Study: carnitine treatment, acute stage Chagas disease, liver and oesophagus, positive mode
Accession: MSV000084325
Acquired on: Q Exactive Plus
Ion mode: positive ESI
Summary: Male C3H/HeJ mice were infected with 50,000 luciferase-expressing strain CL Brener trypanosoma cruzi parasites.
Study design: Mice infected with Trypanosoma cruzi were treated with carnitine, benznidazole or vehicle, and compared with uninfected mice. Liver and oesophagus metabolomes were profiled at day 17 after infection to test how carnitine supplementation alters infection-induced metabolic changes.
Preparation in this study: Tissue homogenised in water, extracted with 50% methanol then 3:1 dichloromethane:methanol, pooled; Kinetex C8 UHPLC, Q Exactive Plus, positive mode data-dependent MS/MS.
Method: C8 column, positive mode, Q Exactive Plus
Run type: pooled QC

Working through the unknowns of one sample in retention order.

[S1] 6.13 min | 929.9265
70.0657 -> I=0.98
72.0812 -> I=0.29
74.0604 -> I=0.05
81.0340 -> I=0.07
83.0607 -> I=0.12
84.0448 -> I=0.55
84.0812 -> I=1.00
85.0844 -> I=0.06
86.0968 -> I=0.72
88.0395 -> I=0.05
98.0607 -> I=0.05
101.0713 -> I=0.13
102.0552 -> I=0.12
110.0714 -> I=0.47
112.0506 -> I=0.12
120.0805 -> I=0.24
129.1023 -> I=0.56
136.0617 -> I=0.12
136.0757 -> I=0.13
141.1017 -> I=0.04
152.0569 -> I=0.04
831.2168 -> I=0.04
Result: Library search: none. No formula scored well. By mass alone: 136.0757 C8H10NO+, 136.0617 C5H6N5+, 129.1023 C6H13N2O+, 120.0805 C8H10N+, 112.0506 C4H6N3O+, 110.0714 C5H8N3+, 102.0552 C4H8NO2+, 101.0713 C4H9N2O+, 86.0968 C5H12N+, 84.0812 C5H10N+, 84.0448 C4H6NO+, 83.0607 C4H7N2+, 81.0340 C5H5O+, 74.0604 C3H8NO+, 72.0812 C4H10N+, 70.0657 C4H8N+.

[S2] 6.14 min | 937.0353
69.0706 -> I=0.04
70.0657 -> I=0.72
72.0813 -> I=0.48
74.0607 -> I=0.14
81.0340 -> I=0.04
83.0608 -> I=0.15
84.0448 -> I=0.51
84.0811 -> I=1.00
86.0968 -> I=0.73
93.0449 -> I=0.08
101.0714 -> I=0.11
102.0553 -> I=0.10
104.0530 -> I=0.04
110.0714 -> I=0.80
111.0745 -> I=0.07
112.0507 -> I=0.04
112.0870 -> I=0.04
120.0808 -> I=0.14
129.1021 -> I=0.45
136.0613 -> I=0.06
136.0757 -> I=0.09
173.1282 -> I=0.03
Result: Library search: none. No formula scored well. By mass alone: 136.0757 C8H10NO+, 120.0808 C8H10N+, 110.0714 C5H8N3+, 102.0553 C4H8NO2+, 101.0714 C4H9N2O+, 93.0449 C5H5N2+, 86.0968 C5H12N+, 84.0811 C5H10N+, 84.0448 C4H6NO+, 83.0608 C4H7N2+, 74.0607 C3H8NO+, 72.0813 C4H10N+, 70.0657 C4H8N+.

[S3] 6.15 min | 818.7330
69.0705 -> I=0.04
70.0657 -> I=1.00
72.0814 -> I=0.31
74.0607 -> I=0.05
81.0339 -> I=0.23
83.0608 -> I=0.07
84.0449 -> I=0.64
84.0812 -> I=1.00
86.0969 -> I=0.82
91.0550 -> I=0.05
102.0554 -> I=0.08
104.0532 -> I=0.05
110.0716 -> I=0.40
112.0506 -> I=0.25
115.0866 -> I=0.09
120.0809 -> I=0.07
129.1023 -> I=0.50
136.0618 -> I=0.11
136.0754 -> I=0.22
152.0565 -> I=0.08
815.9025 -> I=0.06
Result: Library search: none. No formula scored well. By mass alone: 136.0618 C5H6N5+, 129.1023 C6H13N2O+, 120.0809 C8H10N+, 115.0866 C5H11N2O+, 112.0506 C4H6N3O+, 102.0554 C4H8NO2+, 86.0969 C5H12N+, 84.0812 C5H10N+, 84.0449 C4H6NO+, 83.0608 C4H7N2+, 81.0339 C5H5O+, 74.0607 C3H8NO+, 72.0814 C4H10N+, 70.0657 C4H8N+.

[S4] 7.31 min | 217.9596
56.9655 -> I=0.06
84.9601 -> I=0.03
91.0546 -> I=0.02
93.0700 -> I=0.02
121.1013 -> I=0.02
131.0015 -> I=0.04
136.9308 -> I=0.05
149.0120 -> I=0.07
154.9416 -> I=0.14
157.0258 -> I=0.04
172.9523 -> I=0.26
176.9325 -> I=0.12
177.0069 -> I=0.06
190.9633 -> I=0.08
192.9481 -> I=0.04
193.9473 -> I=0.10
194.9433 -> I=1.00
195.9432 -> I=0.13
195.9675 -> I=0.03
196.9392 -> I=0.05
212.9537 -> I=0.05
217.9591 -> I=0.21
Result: Reads as inorganic or metal-containing ion. Confidence 0.80.
